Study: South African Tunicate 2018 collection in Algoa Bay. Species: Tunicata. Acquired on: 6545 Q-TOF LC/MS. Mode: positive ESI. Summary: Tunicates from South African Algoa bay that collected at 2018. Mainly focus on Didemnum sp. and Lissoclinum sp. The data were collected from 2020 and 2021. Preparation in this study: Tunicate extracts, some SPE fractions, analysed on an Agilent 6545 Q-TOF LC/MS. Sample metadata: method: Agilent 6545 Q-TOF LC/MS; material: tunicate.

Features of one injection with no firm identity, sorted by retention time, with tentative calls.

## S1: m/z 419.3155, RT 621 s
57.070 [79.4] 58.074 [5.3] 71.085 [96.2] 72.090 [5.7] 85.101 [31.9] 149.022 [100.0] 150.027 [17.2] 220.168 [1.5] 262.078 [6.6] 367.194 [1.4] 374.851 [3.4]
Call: Formula candidates: C26H43O4+ 0.90. Top candidate: [M+H]+ of C26H42O4. If C26H43O4+: peaks explained: 149.022 C8H5O3+, 85.101 C6H13+, 71.085 C5H11+, 57.070 C4H9+. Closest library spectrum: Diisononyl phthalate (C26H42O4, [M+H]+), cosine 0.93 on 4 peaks; too weak to name it.

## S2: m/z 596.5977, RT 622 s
57.070 [100.0] [C4H9+] 58.066 [8.8] 70.065 [19.0] 71.086 [68.4] [C5H11+] 72.089 [17.5] 75.043 [5.5] [C3H7O2+] 83.085 [19.9] [C6H11+] 85.100 [17.6] 88.075 [14.8] 93.068 [9.6] 95.086 [16.0] [C7H11+] 121.089 [7.6] 189.070 [8.8] 283.264 [14.9] [C18H35O2+] 313.330 [6.2] 340.351 [18.7] 341.358 [8.3] 358.365 [6.7]
Call: Ion C38H78NO3+, likely [M+NH4]+ of C38H74O3; structure open.

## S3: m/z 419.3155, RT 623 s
57.070 [23.7] [C4H9+] 58.073 [4.6] 69.069 [4.5] 71.084 [21.4] 72.089 [5.5] 85.101 [6.0] [C6H13+] 93.034 [3.9] 105.069 [2.6] 107.087 [4.3] 149.022 [100.0] [C8H5O3+] 150.026 [2.7] 172.111 [8.1] 273.156 [1.2] 294.166 [5.0]
Call: Ion C26H43O4+, likely [M+H]+ of C26H42O4; structure open. Class: Benzene and substituted derivatives. A better scan would help confirm this.
Structure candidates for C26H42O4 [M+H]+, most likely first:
  Diisononyl phthalate, CC(C)CCCCCCOC(=O)c1ccccc1C(=O)OCCCCCCC(C)C: 10%
  Octyl decyl phthalate, CCCCCCCCCCOC(=O)c1ccccc1C(=O)OCCCCCCCC: 6%
  Bis(3,5,5-trimethylhexyl) phthalate, CC(CCOC(=O)c1ccccc1C(=O)OCCC(C)CC(C)(C)C)CC(C)(C)C: 4%
  Dinonyl phthalate, CCCCCCCCCOC(=O)c1ccccc1C(=O)OCCCCCCCCC: 3%
  something else: 77%

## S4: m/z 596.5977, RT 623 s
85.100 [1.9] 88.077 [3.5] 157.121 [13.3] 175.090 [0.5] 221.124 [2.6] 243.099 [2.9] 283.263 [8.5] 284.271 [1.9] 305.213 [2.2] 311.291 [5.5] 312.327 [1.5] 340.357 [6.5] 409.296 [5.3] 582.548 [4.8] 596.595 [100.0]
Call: Tentative composition C38H78NO3+.

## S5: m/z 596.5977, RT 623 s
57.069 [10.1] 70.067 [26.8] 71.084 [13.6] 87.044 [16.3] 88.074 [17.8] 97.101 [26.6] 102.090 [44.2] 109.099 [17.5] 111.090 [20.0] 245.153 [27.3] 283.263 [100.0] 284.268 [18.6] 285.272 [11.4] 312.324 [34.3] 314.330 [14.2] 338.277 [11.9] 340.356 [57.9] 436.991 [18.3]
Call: Ion C38H78NO3+, likely [M+H]+ of C38H77NO3; structure open.

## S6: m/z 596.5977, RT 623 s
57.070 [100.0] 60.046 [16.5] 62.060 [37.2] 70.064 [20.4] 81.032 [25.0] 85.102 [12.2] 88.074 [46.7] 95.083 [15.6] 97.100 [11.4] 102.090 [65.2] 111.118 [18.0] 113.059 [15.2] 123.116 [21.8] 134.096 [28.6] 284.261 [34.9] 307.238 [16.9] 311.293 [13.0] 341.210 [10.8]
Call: Tentative composition C38H78NO3+.

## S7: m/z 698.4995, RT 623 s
71.085 [10.9] [C5H11+] 83.086 [8.3] [C6H11+] 103.075 [9.8] [C5H11O2+] 111.116 [10.0] [C8H15+] 112.048 [8.3] 119.085 [100.0] [C9H11+] 129.054 [10.7] [C6H9O3+] 135.079 [12.0] [C9H11O+] 151.145 [9.1] 267.272 [23.0] 291.734 [10.5] 413.326 [50.3] [C24H45O5+] 414.331 [16.0] 529.385 [12.1] 547.396 [30.8] 548.404 [8.9] 606.505 [11.0] 681.475 [14.1] [C42H65O7+ loss of NH3]
Call: Tentative composition C42H68NO7+.

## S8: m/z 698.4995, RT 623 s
57.070 [27.3] [C4H9+] 69.033 [14.0] [C4H5O+] 71.085 [29.2] [C5H11+] 72.089 [12.2] 81.069 [30.6] [C6H9+] 83.086 [12.4] [C6H11+] 85.101 [24.0] [C6H13+] 86.105 [11.6] 95.086 [42.0] [C7H11+] 109.101 [11.1] [C8H13+] 111.043 [11.4] [C6H7O2+] 119.085 [100.0] [C9H11+] 120.088 [15.6] 129.054 [22.2] [C6H9O3+] 133.066 [11.3] 135.079 [21.4] [C9H11O+] 136.084 [18.9] 266.287 [11.9]
Call: Tentative composition C42H68NO7+.
Structure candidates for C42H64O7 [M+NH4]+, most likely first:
  CCCCCCCCCCCCCCCCCC(=O)OCC(O)C1OC(c2ccc(C)c(C)c2)OC2COC(c3ccc(C)c(C)c3)OC21: 13%
  something else: 87%

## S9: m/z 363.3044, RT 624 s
55.055 [25.7] [C4H7+] 57.069 [9.7] [C4H9+] 67.053 [11.1] 69.070 [100.0] [C5H9+] 71.084 [7.7] 81.070 [37.1] [C6H9+] 91.054 [13.3] [C7H7+] 95.085 [16.8] [C7H11+] 105.069 [10.6] [C8H9+] 110.102 [7.8] 111.118 [8.5] [C8H15+] 121.100 [25.5] 129.070 [10.9] [C10H9+] 145.099 [9.0] 154.080 [9.6] 155.084 [15.2] 157.099 [16.3] 159.115 [9.1]
Call: Tentative composition C27H39+.

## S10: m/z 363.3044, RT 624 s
55.054 [92.3] [C4H7+] 67.054 [21.6] [C5H7+] 69.070 [86.0] [C5H9+] 77.039 [22.1] [C6H5+] 79.053 [43.5] 81.070 [46.4] [C6H9+] 91.054 [42.5] [C7H7+] 93.070 [48.5] [C7H9+] 95.084 [25.6] 104.062 [18.0] [C8H8+•] 109.101 [51.1] [C8H13+] 121.100 [18.5] 129.069 [100.0] [C10H9+] 141.070 [55.6] [C11H9+] 142.077 [95.7] [C11H10+•] 167.081 [27.9] 180.094 [22.7] [C14H12+•] 194.104 [17.6]
Call: The ion is C27H39+. A better scan would help confirm this.

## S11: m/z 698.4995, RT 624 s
55.054 [10.2] [C4H7+] 57.071 [17.5] 69.033 [8.4] [C4H5O+] 69.070 [17.4] [C5H9+] 71.084 [23.8] 81.069 [29.5] [C6H9+] 83.049 [9.2] [C5H7O+] 91.054 [15.3] [C7H7+] 95.085 [10.2] [C7H11+] 97.101 [24.5] [C7H13+] 109.102 [28.3] [C8H13+] 111.043 [29.2] 119.085 [100.0] [C9H11+] 120.088 [31.8] 124.117 [9.5] 133.064 [23.2] 135.079 [20.2] 142.936 [10.6]
Call: Tentative composition C42H68NO7+.

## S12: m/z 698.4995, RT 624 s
55.054 [40.0] [C4H7+] 57.070 [100.0] [C4H9+] 67.054 [30.5] [C5H7+] 69.069 [33.3] [C5H9+] 71.085 [60.9] [C5H11+] 83.048 [24.4] 85.102 [17.9] [C6H13+] 88.039 [27.7] 91.054 [21.2] [C7H7+] 95.084 [27.4] 99.045 [41.3] 107.085 [26.1] [C8H11+] 119.085 [86.8] [C9H11+] 129.055 [18.8] [C6H9O3+] 134.068 [33.1] 164.920 [28.4] 266.284 [17.5] [C18H36N+] 470.179 [19.3]
Call: Tentative composition C42H68NO7+. A better scan would help confirm this.

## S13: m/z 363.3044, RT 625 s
55.054 [22.1] [C4H7+] 67.055 [6.3] [C5H7+] 69.070 [100.0] [C5H9+] 79.054 [8.4] [C6H7+] 81.069 [12.8] 95.086 [4.4] [C7H11+] 109.100 [8.3] 120.088 [5.2] 142.077 [6.3] 143.083 [9.2] 145.100 [9.2] [C11H13+] 157.100 [16.5] [C12H13+] 159.106 [5.1] 161.133 [5.3] [C12H17+] 169.099 [5.3] 183.117 [5.5] [C14H15+] 197.131 [4.8] 237.160 [5.3]
Call: Tentative composition C27H39+.

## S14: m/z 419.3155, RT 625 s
57.070 [51.9] [C4H9+] 58.073 [10.5] 65.038 [8.9] [C5H5+] 71.085 [36.8] [C5H11+] 81.069 [2.4] 97.103 [10.2] 121.026 [6.6] 149.022 [100.0] [C8H5O3+] 150.025 [12.9] 201.036 [7.6] 237.126 [6.6] 262.084 [9.7] 263.087 [2.1] 296.210 [4.6]
Call: [M+H]+ of C26H42O4; a weak lead is Diisononyl phthalate, CC(C)CCCCCCOC(=O)c1ccccc1C(=O)OCCCCCCC(C)C or something close to it. Class: Benzene and substituted derivatives. A better scan would help confirm this.
Structure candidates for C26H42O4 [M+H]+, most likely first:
  Octyl decyl phthalate, CCCCCCCCCCOC(=O)c1ccccc1C(=O)OCCCCCCCC: 13%
  Dinonyl phthalate, CCCCCCCCCOC(=O)c1ccccc1C(=O)OCCCCCCCCC: 8%
  Diisononyl phthalate, CC(C)CCCCCCOC(=O)c1ccccc1C(=O)OCCCCCCC(C)C: 6%
  1-O-dodecyl 2-O-(4-methylpentyl) benzene-1,2-dicarboxylate, CCCCCCCCCCCCOC(=O)c1ccccc1C(=O)OCCCC(C)C: 5%
  2-O-dodecyl 1-O-hexyl benzene-1,2-dicarboxylate, CCCCCCCCCCCCOC(=O)c1ccccc1C(=O)OCCCCCC: 3%
  something else: 65%

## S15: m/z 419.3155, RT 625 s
55.053 [19.4] 57.069 [43.1] [C4H9+] 65.039 [27.1] [C5H5+] 93.032 [21.1] 95.049 [12.1] [C6H7O+] 108.001 [11.1] 121.027 [42.1] 149.023 [100.0] [C8H5O3+] 150.027 [4.6] 151.029 [22.3] 174.091 [12.4] 185.044 [8.0] 204.142 [14.8] 224.132 [13.2]
Call: [M+H]+ of C26H42O4; a weak lead is Diisononyl phthalate, CC(C)CCCCCCOC(=O)c1ccccc1C(=O)OCCCCCCC(C)C or something close to it. A better scan would help confirm this.
Structure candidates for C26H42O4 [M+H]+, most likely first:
  Octyl decyl phthalate, CCCCCCCCCCOC(=O)c1ccccc1C(=O)OCCCCCCCC: 13%
  Dinonyl phthalate, CCCCCCCCCOC(=O)c1ccccc1C(=O)OCCCCCCCCC: 8%
  Diisononyl phthalate, CC(C)CCCCCCOC(=O)c1ccccc1C(=O)OCCCCCCC(C)C: 6%
  1-O-dodecyl 2-O-(4-methylpentyl) benzene-1,2-dicarboxylate, CCCCCCCCCCCCOC(=O)c1ccccc1C(=O)OCCCC(C)C: 5%
  2-O-dodecyl 1-O-hexyl benzene-1,2-dicarboxylate, CCCCCCCCCCCCOC(=O)c1ccccc1C(=O)OCCCCCC: 3%
  something else: 65%

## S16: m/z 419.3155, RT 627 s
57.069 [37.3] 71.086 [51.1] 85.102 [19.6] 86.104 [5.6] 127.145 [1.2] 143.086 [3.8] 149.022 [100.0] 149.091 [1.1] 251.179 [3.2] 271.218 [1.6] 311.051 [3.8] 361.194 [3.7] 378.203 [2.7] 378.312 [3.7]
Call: Formula candidates: C26H43O4+ 0.89. Top candidate: [M+H]+ of C26H42O4. If C26H43O4+: main product ions: 149.022 C8H5O3+, 85.102 C6H13+, 71.086 C5H11+, 57.069 C4H9+. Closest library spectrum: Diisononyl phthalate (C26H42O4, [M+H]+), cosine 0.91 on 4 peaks; too weak to name it.

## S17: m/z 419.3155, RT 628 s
57.070 [100.0] [C4H9+] 65.039 [7.1] [C5H5+] 66.040 [7.6] 108.041 [17.8] 121.027 [37.9] 149.023 [67.7] [C8H5O3+]
Call: Ion C26H43O4+, likely [M+H]+ of C26H42O4; structure open. Class: Benzene and substituted derivatives.
Structure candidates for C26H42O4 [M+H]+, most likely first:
  Diisononyl phthalate, CC(C)CCCCCCOC(=O)c1ccccc1C(=O)OCCCCCCC(C)C: 25%
  Bis(3,5,5-trimethylhexyl) phthalate, CC(CCOC(=O)c1ccccc1C(=O)OCCC(C)CC(C)(C)C)CC(C)(C)C: 9%
  CC(C)CCCCCCCCOC(=O)c1ccccc1C(=O)OCCCCC(C)C: 9%
  CC(C)CCCCCCCOC(=O)c1ccccc1C(=O)OCCCCCC(C)C: 7%
  Octyl decyl phthalate, CCCCCCCCCCOC(=O)c1ccccc1C(=O)OCCCCCCCC: 5%
  something else: 45%

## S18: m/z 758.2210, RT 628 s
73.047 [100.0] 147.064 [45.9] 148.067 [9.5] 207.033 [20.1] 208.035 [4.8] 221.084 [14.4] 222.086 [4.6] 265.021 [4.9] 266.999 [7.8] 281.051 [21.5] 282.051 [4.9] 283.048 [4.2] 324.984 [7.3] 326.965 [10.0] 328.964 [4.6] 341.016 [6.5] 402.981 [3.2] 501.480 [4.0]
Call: Reads as siloxane background ion.

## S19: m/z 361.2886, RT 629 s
55.055 [100.0] [C4H7+] 67.054 [16.5] [C5H7+] 69.069 [54.6] [C5H9+] 79.054 [20.8] [C6H7+] 81.069 [44.7] [C6H9+] 82.073 [18.8] 105.069 [16.0] 107.085 [20.1] [C8H11+] 115.055 [18.1] [C9H7+] 128.061 [15.5] [C10H8+•] 129.070 [14.4] [C10H9+] 141.069 [21.1] [C11H9+] 142.077 [57.2] [C11H10+•] 155.083 [21.4] 167.084 [14.9] 178.079 [19.6] [C14H10+•] 179.084 [22.9] 195.113 [13.8]
Call: Tentative composition C27H37+. A better scan would help confirm this.

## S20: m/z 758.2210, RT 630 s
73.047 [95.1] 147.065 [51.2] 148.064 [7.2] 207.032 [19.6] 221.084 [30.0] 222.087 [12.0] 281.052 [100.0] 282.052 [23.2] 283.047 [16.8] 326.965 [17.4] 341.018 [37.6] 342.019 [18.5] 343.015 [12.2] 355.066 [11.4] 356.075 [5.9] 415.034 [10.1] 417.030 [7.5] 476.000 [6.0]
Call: Reads as siloxane background ion.

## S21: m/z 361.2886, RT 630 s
69.070 [100.0] [C5H9+] 81.070 [12.6] [C6H9+] 109.100 [14.6] 111.117 [60.4] [C8H15+] 112.121 [9.2] 157.101 [28.0] [C12H13+] 169.101 [8.8] [C13H13+] 183.116 [10.9] [C14H15+] 199.149 [18.1] 209.132 [8.6] [C16H17+] 211.149 [9.8] 213.163 [10.5] [C16H21+] 223.148 [9.3] [C17H19+] 225.163 [10.9] [C17H21+] 250.171 [11.3] [C19H22+•] 251.179 [31.7] [C19H23+] 252.185 [19.5] 253.192 [23.8]
Call: Tentative composition C27H37+.

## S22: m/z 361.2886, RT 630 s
55.054 [50.4] [C4H7+] 67.055 [7.5] [C5H7+] 68.058 [6.0] 69.070 [100.0] [C5H9+] 71.084 [4.9] 81.069 [55.2] [C6H9+] 95.086 [16.7] [C7H11+] 106.072 [6.1] 135.118 [4.8] [C10H15+] 145.100 [5.0] [C11H13+] 147.117 [4.6] [C11H15+] 153.069 [5.1] [C12H9+] 157.101 [25.8] [C12H13+] 158.104 [14.4] 171.116 [9.1] 195.115 [4.9] 209.132 [7.4] [C16H17+] 224.156 [4.8]
Call: Tentative composition C27H37+. A better scan would help confirm this.

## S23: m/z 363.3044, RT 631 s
55.054 [35.7] [C4H7+] 56.058 [7.3] 67.055 [10.4] 69.070 [100.0] [C5H9+] 70.073 [6.8] 81.069 [39.0] [C6H9+] 93.070 [9.2] [C7H9+] 95.086 [5.7] 105.070 [6.5] [C8H9+] 107.086 [8.2] [C8H11+] 109.099 [8.8] 117.070 [8.2] [C9H9+] 129.068 [7.5] 141.069 [5.5] [C11H9+] 142.078 [6.8] 143.086 [8.0] [C11H11+] 157.101 [28.5] [C12H13+] 193.102 [5.9] [C15H13+]
Call: The ion is C27H39+. A better scan would help confirm this.

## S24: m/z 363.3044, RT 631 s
55.054 [70.4] [C4H7+] 56.057 [10.5] 57.071 [10.6] [C4H9+] 67.054 [25.1] [C5H7+] 69.070 [100.0] [C5H9+] 71.084 [10.4] 80.056 [10.7] 81.069 [77.4] [C6H9+] 82.073 [10.9] 105.069 [19.3] [C8H9+] 128.061 [18.0] 141.068 [19.5] 142.078 [46.3] [C11H10+•] 143.078 [16.5] 155.087 [22.0] 166.078 [11.4] [C13H10+•] 179.085 [10.2] [C14H11+] 223.147 [11.9] [C17H19+]
Call: The ion is C27H39+. A better scan would help confirm this.

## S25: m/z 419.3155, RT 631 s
57.069 [93.8] [C4H9+] 67.052 [4.7] 71.085 [100.0] [C5H11+] 85.101 [26.2] [C6H13+] 86.106 [12.1] 127.150 [7.9] 131.034 [6.7] [C5H7O4+] 149.023 [50.2] [C8H5O3+] 150.027 [8.1] 164.090 [8.4] 193.100 [14.4] 193.145 [3.7] 207.117 [6.1] [C16H15+] 337.165 [1.4] 349.288 [3.3] 379.314 [5.5]
Call: [M+H]+ of C26H42O4; a weak lead is Diisononyl phthalate, CC(C)CCCCCCOC(=O)c1ccccc1C(=O)OCCCCCCC(C)C or something close to it.
Structure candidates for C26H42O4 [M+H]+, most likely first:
  Diisononyl phthalate, CC(C)CCCCCCOC(=O)c1ccccc1C(=O)OCCCCCCC(C)C: 30%
  Bis(3,5,5-trimethylhexyl) phthalate, CC(CCOC(=O)c1ccccc1C(=O)OCCC(C)CC(C)(C)C)CC(C)(C)C: 9%
  CC(C)CCCCCCCOC(=O)c1ccccc1C(=O)OCCCCCC(C)C: 6%
  Dinonyl phthalate, CCCCCCCCCOC(=O)c1ccccc1C(=O)OCCCCCCCCC: 3%
  bis(2,6-dimethylheptyl) benzene-1,2-dicarboxylate, CC(C)CCCC(C)COC(=O)c1ccccc1C(=O)OCC(C)CCCC(C)C: 3%
  something else: 49%
